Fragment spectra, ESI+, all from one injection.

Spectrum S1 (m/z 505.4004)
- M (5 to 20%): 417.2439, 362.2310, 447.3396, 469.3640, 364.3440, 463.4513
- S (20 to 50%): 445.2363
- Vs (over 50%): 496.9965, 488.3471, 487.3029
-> Best ion formula, uncertain: C30H53N2O4+. A better scan would help confirm this. Some main peaks are unassigned, so the spectrum may be mixed. tR 19.9 min.

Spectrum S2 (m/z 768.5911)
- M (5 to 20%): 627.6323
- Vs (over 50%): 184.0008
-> Tentatively the lipid PC 36:2 (C44H84NO8P, [M+H-H2O]+). A better scan would help confirm this. (p = 0.69). tR 19.9 min.
Assigned peaks: 627.6323 = C43H81NO+•; 184.0008 = C3H7NO6P+

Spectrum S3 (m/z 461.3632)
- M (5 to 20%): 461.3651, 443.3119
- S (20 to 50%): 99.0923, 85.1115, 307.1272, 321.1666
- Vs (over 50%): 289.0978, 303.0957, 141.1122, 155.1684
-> The ion is C29H49O4+. A better scan would help confirm this. Some main peaks are unassigned, so the spectrum may be mixed. tR 19.9 min.

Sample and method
Species: Homo sapiens
Instrument: LTQ Velos ETD
Material: cerebrospinal fluid
Clinical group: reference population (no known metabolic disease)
Method: lipidomics LC-MS/MS positive mode
Study: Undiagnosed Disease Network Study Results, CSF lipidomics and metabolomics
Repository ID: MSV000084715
